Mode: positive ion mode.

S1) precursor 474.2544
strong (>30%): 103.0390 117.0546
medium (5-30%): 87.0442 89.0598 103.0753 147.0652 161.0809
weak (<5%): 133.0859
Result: [M+NH4]+ of C19H36O12, probably COC(=O)COCCOCCOCCOCCOCCOCCOCCOCC(=O)O. Likely class: Carboxylic acids and derivatives. Observed at 283 s.
Candidates for C19H36O12 [M+NH4]+, with the chance of each: COC(=O)COCCOCCOCCOCCOCCOCCOCCOCC(=O)O 0.72 | other 0.28
Peak formulas, by exact mass: 87.0442 C4H7O2+ | 89.0598 C4H9O2+ | 103.0390 C4H7O3+ | 103.0753 C5H11O2+ | 117.0546 C5H9O3+ (piece *CCOCC(=O)OC) | 133.0859 C6H13O3+ | 147.0652 C6H11O4+ | 161.0809 C7H13O4+ (piece *CCOCCOCC(=O)OC)

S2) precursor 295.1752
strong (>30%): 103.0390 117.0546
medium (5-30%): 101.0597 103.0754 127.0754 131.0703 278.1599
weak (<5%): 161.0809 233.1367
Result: Likely formula C13H26O7 ([M+H]+, ion C13H27O7+). Observed at 263 s.
Peak formulas, by exact mass: 101.0597 C5H9O2+ | 103.0390 C4H7O3+ | 103.0754 C5H11O2+ | 117.0546 C5H9O3+ | 127.0754 C7H11O2+ | 131.0703 C6H11O3+ | 161.0809 C7H13O4+

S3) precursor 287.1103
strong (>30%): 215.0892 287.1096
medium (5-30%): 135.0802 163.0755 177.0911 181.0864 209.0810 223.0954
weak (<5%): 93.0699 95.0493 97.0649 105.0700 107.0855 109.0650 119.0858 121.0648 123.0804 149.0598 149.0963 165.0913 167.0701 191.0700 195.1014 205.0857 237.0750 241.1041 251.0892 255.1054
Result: Candidate ion formulas, none certain: C11H20NaO7+ (score 0.64, explains 76%); C17H19O2S+ (score 0.26, explains 58%). The first would be C11H20O7 as [M+Na]+. Under C11H20NaO7+: fragments: 241.1041 C10H18NaO5+, 215.0892 C8H16NaO5+, 209.0810 C11H13O4+, 195.1014 C11H15O3+, 191.0700 C11H11O3+, 181.0864 C10H13O3+, 167.0701 C9H11O3+, 165.0913 C10H13O2+, 163.0755 C10H11O2+, 149.0963 C10H13O+, 149.0598 C9H9O2+, 135.0802 C9H11O+, 123.0804 C8H11O+, 121.0648 C8H9O+, 119.0858 C9H11+, 109.0650 C7H9O+, 107.0855 C8H11+, 105.0700 C8H9+, 97.0649 C6H9O+, 95.0493 C6H7O+, 93.0699 C7H9+. Precursor loses 2 H2O to 251.0892, CH2O2 + H2O to 223.0954. Observed at 264 s.

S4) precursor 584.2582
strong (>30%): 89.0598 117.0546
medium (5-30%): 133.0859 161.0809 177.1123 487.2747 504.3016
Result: Likely formula C21H42O15S ([M+NH4]+, ion C21H46NO15S+). Observed at 263 s.
Candidates for C21H42O15S [M+NH4]+, with the chance of each: COC(=O)COCCOCCOCCOCCOCCOCCOCCOCCOCCOS(=O)(=O)O (in silico) 0.16 | other 0.84
Peak formulas, by exact mass: 89.0598 C4H9O2+ | 117.0546 C5H9O3+ | 133.0859 C6H13O3+ | 161.0809 C7H13O4+ | 177.1123 C8H17O4+ | 487.2747 C21H43O12+ (H3NO3S lost) | 504.3016 C21H46NO12+ (SO3 lost)

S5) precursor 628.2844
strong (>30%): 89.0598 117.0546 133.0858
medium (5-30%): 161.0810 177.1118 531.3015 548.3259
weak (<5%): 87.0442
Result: Low-mass fragments fit 161.0810 C7H13O4+, 133.0858 C6H13O3+, 117.0546 C5H9O3+, 89.0598 C4H9O2+. Observed at 274 s.

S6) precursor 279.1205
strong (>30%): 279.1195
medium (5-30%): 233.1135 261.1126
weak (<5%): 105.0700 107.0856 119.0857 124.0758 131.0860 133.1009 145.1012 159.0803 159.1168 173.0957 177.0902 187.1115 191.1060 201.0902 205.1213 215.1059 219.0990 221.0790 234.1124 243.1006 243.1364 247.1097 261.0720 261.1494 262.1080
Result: The ion is C13H20NaO5+. Another ion of the same compound would help confirm this. Observed at 274 s.
Peak formulas, by exact mass: 105.0700 C8H9+ | 107.0856 C8H11+ | 119.0857 C9H11+ | 131.0860 C10H11+ | 133.1009 C10H13+ | 145.1012 C11H13+ | 159.0803 C11H11O+ | 159.1168 C12H15+ | 173.0957 C12H13O+ | 177.0902 C11H13O2+ | 187.1115 C13H15O+ (H5NaO4 lost) | 191.1060 C12H15O2+ (CH5NaO3 lost) | 201.0902 C13H13O2+ (H7NaO3 lost) | 219.0990 C11H16NaO3+ (C2H4O2 lost) | 221.0790 C10H14NaO4+ (C3H6O lost) | 279.1195 C13H20NaO5+ (precursor)

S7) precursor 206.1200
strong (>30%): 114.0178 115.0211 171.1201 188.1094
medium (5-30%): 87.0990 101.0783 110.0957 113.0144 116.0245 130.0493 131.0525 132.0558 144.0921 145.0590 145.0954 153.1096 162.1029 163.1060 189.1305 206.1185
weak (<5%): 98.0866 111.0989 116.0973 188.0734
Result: Precursor loses H2O to 188.1094. Observed at 278 s.

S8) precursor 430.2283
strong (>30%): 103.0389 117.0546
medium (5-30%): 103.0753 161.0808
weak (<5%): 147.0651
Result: [M+NH4]+ of C17H32O11, probably COC(=O)COCCOCCOCCOCCOCCOCCOCC(=O)O. Likely class: Carboxylic acids and derivatives. Observed at 268 s.
Candidates for C17H32O11 [M+NH4]+, with the chance of each: COC(=O)COCCOCCOCCOCCOCCOCCOCC(=O)O 0.74 | other 0.26
Peak formulas, by exact mass: 103.0389 C4H7O3+ | 103.0753 C5H11O2+ | 117.0546 C5H9O3+ (piece *CCOCC(=O)OC) | 147.0651 C6H11O4+ | 161.0808 C7H13O4+ (piece *CCOCCOCC(=O)OC)

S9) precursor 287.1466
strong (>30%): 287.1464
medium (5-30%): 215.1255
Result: Likely formula C12H24O6 ([M+Na]+, ion C12H24NaO6+). Observed at 274 s.
Peak formulas, by exact mass: 215.1255 C9H20NaO4+ (C3H4O2 lost) | 287.1464 C12H24NaO6+ (precursor)

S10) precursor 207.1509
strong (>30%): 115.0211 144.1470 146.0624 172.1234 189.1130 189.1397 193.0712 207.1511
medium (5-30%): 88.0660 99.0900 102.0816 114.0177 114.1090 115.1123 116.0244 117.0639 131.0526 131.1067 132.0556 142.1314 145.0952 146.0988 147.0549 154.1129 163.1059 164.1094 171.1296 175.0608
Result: Precursor loses H2O to 189.1397, 2 H2O to 171.1296. Observed at 275 s.

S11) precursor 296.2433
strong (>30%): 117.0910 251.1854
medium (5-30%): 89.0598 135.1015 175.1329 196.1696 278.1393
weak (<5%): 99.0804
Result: Tentatively CCOCC(C)OCC(C)OCC(C)OCC(C)O (C14H30O5, [M+NH4]+). Likely class: Organooxygen compounds. Observed at 274 s.
Candidates for C14H30O5 [M+NH4]+, with the chance of each: CCOCC(C)OCC(C)OCC(C)OCC(C)O 0.61 | 2-[2-[2-(2-ethoxypropoxy)propoxy]propoxy]propan-1-ol, CCOC(C)COC(C)COC(C)COC(C)CO 0.06 | other 0.33
Peak formulas, by exact mass: 89.0598 C4H9O2+ | 99.0804 C6H11O+ | 117.0910 C6H13O2+ | 135.1015 C6H15O3+ | 196.1696 C12H22NO+ | 251.1854 C12H27O5+ (C2H7N lost)

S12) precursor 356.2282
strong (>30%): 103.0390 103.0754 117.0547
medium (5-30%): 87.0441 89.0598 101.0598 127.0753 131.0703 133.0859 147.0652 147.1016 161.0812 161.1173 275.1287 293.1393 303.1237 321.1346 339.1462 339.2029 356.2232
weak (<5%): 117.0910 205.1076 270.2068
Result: Likely formula C15H30O8 ([M+NH4]+, ion C15H34NO8+). Observed at 280 s.
Peak formulas, by exact mass: 87.0441 C4H7O2+ | 89.0598 C4H9O2+ | 101.0598 C5H9O2+ | 103.0390 C4H7O3+ | 103.0754 C5H11O2+ | 117.0547 C5H9O3+ | 117.0910 C6H13O2+ | 127.0753 C7H11O2+ | 131.0703 C6H11O3+ | 133.0859 C6H13O3+ | 147.0652 C6H11O4+ | 147.1016 C7H15O3+ | 161.0812 C7H13O4+ | 161.1173 C8H17O3+

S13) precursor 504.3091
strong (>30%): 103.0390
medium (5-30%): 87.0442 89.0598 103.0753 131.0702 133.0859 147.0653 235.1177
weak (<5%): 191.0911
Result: [M+H]+ of C22H46O12, probably undecaethylene glycol, OCCOCCOCCOCCOCCOCCOCCOCCOCCOCCOCCO. What was isolated is the M+1 isotope of that ion. Observed at 259 s.

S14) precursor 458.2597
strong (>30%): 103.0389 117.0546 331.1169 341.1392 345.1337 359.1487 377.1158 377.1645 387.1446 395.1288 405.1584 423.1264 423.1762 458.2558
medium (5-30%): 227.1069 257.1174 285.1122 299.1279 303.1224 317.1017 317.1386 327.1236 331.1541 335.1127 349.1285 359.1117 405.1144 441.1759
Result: Low-mass fragments fit 117.0546 C5H9O3+, 103.0389 C4H7O3+. Observed at 270 s.

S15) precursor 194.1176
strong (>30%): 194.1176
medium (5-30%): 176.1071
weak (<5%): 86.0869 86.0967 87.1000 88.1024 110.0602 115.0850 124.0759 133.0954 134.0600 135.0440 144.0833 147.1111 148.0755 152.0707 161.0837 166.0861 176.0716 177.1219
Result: Likely formula C11H15NO2 ([M+H]+, ion C11H16NO2+). Observed at 261 s.
Peak formulas, by exact mass: 86.0967 C5H12N+ | 110.0602 C6H8NO+ (C5H8O lost) | 124.0759 C7H10NO+ (C4H6O lost) | 134.0600 C8H8NO+ (C3H8O lost) | 135.0440 C8H7O2+ (C3H9N lost) | 148.0755 C9H10NO+ (C2H6O lost) | 152.0707 C8H10NO2+ (C3H6 lost) | 166.0861 C9H12NO2+ (C2H4 lost) | 176.1071 C11H14NO+ (H2O lost) | 194.1176 C11H16NO2+ (precursor)

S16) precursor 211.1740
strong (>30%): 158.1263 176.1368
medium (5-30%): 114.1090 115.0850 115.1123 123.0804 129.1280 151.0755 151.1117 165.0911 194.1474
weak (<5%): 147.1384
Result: Precursor loses NH3 to 194.1474, H2O + NH3 to 176.1368. Observed at 278 s.

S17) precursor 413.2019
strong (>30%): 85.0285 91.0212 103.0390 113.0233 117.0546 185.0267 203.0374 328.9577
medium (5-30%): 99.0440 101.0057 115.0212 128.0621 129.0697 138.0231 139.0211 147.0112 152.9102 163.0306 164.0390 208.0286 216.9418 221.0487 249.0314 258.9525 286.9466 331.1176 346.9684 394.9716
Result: Best ion formula, uncertain: C17H33O11+. Another ion of the same compound would help confirm this. Some main peaks are unassigned, so the spectrum may be mixed. Observed at 270 s.

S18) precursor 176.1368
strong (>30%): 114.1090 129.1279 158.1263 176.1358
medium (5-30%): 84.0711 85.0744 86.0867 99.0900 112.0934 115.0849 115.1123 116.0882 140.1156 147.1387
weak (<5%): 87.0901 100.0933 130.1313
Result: Precursor loses H2O to 158.1263. Observed at 278 s.

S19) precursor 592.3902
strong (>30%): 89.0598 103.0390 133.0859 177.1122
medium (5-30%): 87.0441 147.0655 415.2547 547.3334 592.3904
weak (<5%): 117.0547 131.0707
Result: Likely formula C26H54O13 ([M+NH4]+, ion C26H58NO13+). Likely class: Organooxygen compounds. Observed at 268 s.
Candidates for C26H54O13 [M+NH4]+, with the chance of each: CCOCCOCCOCCOCCOCCOCCOCCOCCOCCOCCOCCOCCO 0.30 | OCCOCCOCCOCCOCCOCCCCOCCOCCOCCOCCOCCOCCO 0.05 | other 0.65
Peak formulas, by exact mass: 87.0441 C4H7O2+ | 89.0598 C4H9O2+ | 103.0390 C4H7O3+ | 117.0547 C5H9O3+ | 131.0707 C6H11O3+ | 133.0859 C6H13O3+ | 147.0655 C6H11O4+ | 177.1122 C8H17O4+ | 415.2547 C18H39O10+ | 547.3334 C24H51O13+ (C2H7N lost) | 592.3904 C26H58NO13+ (precursor)

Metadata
Source given for the study: environmental samples
Acquired on: Q Exactive
Preparation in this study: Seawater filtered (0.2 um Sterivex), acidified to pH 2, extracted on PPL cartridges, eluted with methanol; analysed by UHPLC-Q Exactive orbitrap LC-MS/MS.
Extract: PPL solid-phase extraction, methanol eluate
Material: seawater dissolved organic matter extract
Setting: dark incubation experiment
Title: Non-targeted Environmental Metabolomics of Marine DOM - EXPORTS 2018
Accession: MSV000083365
